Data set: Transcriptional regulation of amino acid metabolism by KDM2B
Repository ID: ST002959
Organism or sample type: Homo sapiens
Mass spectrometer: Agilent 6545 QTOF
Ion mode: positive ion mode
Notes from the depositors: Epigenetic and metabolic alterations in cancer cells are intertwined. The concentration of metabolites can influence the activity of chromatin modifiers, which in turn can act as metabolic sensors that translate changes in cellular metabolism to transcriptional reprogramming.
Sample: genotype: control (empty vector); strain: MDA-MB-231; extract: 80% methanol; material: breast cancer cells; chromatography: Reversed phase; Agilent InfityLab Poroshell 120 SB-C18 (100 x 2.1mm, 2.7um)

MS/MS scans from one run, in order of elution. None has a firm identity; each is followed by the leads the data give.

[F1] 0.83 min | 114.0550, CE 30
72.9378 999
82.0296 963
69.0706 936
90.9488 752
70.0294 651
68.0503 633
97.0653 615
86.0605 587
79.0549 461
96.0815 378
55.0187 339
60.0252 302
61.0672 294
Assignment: Best ion formula, uncertain: C5H8NO2+.

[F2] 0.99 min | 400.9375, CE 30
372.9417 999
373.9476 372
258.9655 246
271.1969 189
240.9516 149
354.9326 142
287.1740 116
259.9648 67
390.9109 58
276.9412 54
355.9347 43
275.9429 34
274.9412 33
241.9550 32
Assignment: Likely inorganic or metal-containing ion. Confidence 0.80.

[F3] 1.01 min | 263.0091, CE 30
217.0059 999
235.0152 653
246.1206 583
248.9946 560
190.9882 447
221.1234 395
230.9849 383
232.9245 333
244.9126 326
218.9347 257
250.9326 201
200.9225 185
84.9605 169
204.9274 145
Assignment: Neutral losses: CO to 235.0152, CH4O to 230.9849, CH2O2 to 217.0059.

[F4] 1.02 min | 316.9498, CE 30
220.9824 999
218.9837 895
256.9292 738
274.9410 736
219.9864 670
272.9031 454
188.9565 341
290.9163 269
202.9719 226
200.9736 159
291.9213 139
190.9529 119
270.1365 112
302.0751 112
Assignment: Likely inorganic or metal-containing ion. Confidence 0.65.

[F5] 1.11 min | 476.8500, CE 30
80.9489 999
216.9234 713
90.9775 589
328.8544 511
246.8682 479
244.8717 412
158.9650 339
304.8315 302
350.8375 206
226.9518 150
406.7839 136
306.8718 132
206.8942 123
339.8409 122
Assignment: Likely inorganic or metal-containing ion. Confidence 0.65.

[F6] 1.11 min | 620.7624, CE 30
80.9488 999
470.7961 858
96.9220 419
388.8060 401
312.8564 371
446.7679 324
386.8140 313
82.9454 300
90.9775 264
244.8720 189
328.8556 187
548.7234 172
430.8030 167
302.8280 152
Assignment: Likely inorganic or metal-containing ion. Confidence 0.65.

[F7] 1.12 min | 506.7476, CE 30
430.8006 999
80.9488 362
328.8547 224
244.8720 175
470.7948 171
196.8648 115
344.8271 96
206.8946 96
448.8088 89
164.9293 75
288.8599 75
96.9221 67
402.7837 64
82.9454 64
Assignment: Likely inorganic or metal-containing ion. Confidence 0.65.

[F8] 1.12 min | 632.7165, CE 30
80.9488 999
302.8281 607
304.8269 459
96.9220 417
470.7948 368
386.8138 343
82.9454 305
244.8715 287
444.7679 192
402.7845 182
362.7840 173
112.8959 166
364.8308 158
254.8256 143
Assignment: Likely inorganic or metal-containing ion. Confidence 0.80.

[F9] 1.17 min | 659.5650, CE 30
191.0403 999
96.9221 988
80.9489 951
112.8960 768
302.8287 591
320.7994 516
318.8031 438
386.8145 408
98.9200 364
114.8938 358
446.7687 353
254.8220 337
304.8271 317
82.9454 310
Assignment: Likely inorganic or metal-containing ion. Confidence 0.65.

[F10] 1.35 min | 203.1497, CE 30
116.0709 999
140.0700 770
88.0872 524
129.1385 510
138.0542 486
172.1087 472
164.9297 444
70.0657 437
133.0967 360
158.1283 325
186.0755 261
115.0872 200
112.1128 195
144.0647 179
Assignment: Likely formula C8H18N4O2 ([M+H]+, ion C8H19N4O2+). Class: Carboxylic acids and derivatives. Confidence 0.72.
Chance of each structure for C8H18N4O2 [M+H]+: Symmetric dimethylarginine, CN=C(NC)NCCCC(N)C(=O)O: 0.10; something else: 0.90
Peak assignments: m/z 70.0657 C4H8N+ (C4H11N3O2 lost); m/z 88.0872 C3H10N3+ (C5H9NO2 lost); m/z 112.1128 C7H14N+ (CH5N3O2 lost); m/z 115.0872 C5H11N2O+ (C3H8N2O lost); m/z 116.0709 C5H10NO2+ (C3H9N3 lost); m/z 129.1385 C7H17N2+ (CH2N2O2 lost); m/z 133.0967 C5H13N2O2+ (C3H6N2 lost); m/z 158.1283 C7H16N3O+ (CH3NO lost); m/z 172.1087 C7H14N3O2+ (CH5N lost)

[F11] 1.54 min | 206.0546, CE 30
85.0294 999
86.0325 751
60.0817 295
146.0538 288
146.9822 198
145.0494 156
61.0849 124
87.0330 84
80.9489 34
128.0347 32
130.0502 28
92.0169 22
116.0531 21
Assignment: Best ion formula, uncertain: C5H14NNaO4P+.

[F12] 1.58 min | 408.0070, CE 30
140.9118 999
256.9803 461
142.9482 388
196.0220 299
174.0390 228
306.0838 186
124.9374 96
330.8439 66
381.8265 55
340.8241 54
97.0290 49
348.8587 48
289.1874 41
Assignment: The ion is C10H13KN5NaO7P+. This ion alone may not settle the call.

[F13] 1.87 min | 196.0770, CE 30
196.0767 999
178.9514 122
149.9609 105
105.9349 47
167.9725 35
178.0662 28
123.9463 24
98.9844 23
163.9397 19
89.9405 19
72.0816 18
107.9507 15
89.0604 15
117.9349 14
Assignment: Small ions: 89.0604 C4H9O2+.

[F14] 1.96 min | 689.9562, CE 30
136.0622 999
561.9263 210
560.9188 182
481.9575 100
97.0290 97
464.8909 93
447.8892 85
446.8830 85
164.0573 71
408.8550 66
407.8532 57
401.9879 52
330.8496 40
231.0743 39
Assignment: Small ions: 164.0573 C6H6N5O+, 136.0622 C5H6N5+, 97.0290 C5H5O2+. Often a marker: 136.0622 (protonated adenine); isomers are possible.

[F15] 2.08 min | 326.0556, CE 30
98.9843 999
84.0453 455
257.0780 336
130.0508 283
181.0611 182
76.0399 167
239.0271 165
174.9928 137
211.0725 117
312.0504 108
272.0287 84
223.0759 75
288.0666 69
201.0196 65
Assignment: Small ions: 130.0508 C5H8NO3+, 76.0399 C2H6NO2+.

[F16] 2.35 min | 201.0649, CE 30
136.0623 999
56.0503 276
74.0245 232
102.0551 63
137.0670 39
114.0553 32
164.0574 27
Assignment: Likely multiply charged ion. This ion alone may not settle the call. Confidence 0.90.

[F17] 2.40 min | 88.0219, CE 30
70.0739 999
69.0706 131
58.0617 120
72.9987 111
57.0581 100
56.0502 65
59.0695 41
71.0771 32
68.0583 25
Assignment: Small ions: 56.0502 C3H6N+.

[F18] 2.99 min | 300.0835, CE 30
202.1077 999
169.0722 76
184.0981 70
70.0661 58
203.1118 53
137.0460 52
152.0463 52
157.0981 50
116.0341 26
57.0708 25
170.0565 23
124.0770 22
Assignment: Neutral losses: H3PO4 to 202.1077. Small ions: 169.0722 C6H9N4O2+, 157.0981 C7H13N2O2+, 152.0463 C6H6N3O2+, 137.0460 C5H5N4O+. Ranked ion formulas (unconfirmed): C9H19NO8P+ (40% of fragment height).

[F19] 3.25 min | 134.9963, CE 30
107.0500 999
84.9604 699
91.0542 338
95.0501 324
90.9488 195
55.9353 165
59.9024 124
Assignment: No confident match or formula.

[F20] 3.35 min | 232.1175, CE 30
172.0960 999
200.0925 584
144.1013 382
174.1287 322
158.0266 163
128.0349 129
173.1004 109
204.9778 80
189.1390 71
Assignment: Neutral losses: CH4O to 200.0925. Small ions: 174.1287 C12H16N+, 128.0349 C5H6NO3+.

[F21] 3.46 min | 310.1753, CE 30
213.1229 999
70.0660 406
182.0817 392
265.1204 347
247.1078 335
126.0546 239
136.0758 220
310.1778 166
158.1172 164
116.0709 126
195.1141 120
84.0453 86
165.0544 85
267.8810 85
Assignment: The ion is C15H24N3O4+. Confidence 1.00.
Peak assignments: m/z 70.0660 C4H8N+; m/z 84.0453 C4H6NO+; m/z 116.0709 C5H10NO2+ (C10H14N2O2 lost); m/z 126.0546 C6H8NO2+ (C9H16N2O2 lost); m/z 136.0758 C8H10NO+ (C7H14N2O3 lost); m/z 158.1172 C8H16NO2+ (C7H8N2O2 lost); m/z 165.0544 C9H9O3+ (C6H15N3O lost); m/z 182.0817 C9H12NO3+ (C6H12N2O lost); m/z 195.1141 C10H15N2O2+ (C5H9NO2 lost); m/z 247.1078 C13H15N2O3+ (C2H9NO lost); m/z 310.1778 precursor

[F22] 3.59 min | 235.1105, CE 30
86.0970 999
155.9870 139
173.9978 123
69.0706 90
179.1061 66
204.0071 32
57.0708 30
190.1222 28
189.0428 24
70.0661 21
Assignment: Best ion formula, uncertain: C9H19N2O3S+. This spectrum alone may not be enough to confirm it. Confidence 0.76.
Chance of each structure for C9H18N2O3S [M+H]+: leucylcysteine, CC(C)CC(N)C(=O)NC(CS)C(=O)O: 0.14; something else: 0.86
Peak assignments: m/z 69.0706 C5H9+ (C4H10N2O3S lost); m/z 86.0970 C5H12N+ (C4H7NO3S lost)

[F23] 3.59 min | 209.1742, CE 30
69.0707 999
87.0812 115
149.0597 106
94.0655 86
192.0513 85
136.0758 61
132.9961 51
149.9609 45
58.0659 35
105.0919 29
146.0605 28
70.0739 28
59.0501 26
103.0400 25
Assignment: Best ion formula, uncertain: C10H25O4+. Confidence 0.71.
Peak assignments: m/z 69.0707 C5H9+ (C5H16O4 lost); m/z 87.0812 C5H11O+ (C5H14O3 lost)

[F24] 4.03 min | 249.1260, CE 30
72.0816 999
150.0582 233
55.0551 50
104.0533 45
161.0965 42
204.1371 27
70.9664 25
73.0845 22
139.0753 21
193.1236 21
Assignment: [M+H]+ of C10H20N2O3S; probably CSCCC(NC(=O)C(N)C(C)C)C(=O)O or a near isomer. Confidence 0.73.
Chance of each structure for C10H20N2O3S [M+H]+: CSCCC(NC(=O)C(N)C(C)C)C(=O)O: 0.73; something else: 0.27
Peak assignments: m/z 55.0551 C4H7+ (C6H14N2O3S lost); m/z 72.0816 C4H10N+ (C6H11NO3S lost); m/z 104.0533 C4H10NS+ (C6H11NO3 lost); m/z 150.0582 C5H12NO2S+ (C5H9NO lost)

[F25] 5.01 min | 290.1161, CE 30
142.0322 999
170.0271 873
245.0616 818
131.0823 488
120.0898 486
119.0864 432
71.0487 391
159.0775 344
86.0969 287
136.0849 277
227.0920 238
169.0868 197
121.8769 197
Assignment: Small ions: 169.0868 C9H13O3+, 131.0823 C5H11N2O2+, 119.0864 C9H11+, 86.0969 C5H12N+. Often a marker: 86.0969 (leucine or isoleucine immonium); isomers are possible.

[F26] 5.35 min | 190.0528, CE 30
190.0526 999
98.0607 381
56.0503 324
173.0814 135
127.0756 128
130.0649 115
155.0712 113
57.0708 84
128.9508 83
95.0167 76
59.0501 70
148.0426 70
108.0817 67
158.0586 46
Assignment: Best ion formula, uncertain: C7H12NO3S+. Confidence 0.61.
Peak assignments: m/z 56.0503 C3H6N+ (C4H6O3S lost); m/z 57.0708 C4H9+ (C3H3NO3S lost); m/z 59.0501 C3H7O+ (C4H5NO2S lost); m/z 95.0167 C2H7O2S+ (C5H5NO lost); m/z 98.0607 C5H8NO+ (C2H4O2S lost); m/z 108.0817 C7H10N+ (H2O3S lost); m/z 127.0756 C7H11O2+ (HNOS lost); m/z 148.0426 C5H10NO2S+ (C2H2O lost); m/z 190.0526 precursor

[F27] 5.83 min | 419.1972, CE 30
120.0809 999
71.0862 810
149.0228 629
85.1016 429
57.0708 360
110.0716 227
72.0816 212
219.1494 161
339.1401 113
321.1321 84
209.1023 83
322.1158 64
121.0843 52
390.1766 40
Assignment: Small ions: 120.0809 C8H10N+, 110.0716 C5H8N3+, 85.1016 C6H13+, 71.0862 C5H11+. Often a marker: 120.0809 (phenylalanine immonium), 110.0716 (histidine immonium); isomers are possible. The spectrum may be mixed.

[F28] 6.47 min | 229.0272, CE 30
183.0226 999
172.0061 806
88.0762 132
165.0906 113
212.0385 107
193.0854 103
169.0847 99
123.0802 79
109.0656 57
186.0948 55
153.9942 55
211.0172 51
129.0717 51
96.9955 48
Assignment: Best ion formula, uncertain: C8H9N2O4S+. This spectrum alone may not be enough to confirm it. Confidence 0.74.
Chance of each structure for C8H8N2O4S [M+H]+: CC(=O)c1nc(C(=O)NCC(=O)O)cs1 (in silico): 0.12; something else: 0.88
Peak assignments: m/z 96.9955 CH5O3S+ (C7H4N2O lost); m/z 109.0656 C7H9O+ (CN2O3S lost); m/z 172.0061 C6H6NO3S+ (C2H3NO lost); m/z 183.0226 C7H7N2O2S+ (CH2O2 lost); m/z 211.0172 C8H7N2O3S+ (H2O lost)

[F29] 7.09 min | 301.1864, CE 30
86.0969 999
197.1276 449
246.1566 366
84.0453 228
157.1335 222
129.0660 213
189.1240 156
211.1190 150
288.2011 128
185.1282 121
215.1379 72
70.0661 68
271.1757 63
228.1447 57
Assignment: Small ions: 129.0660 C5H9N2O2+, 86.0969 C5H12N+. Often a marker: 86.0969 (leucine or isoleucine immonium); isomers are possible.
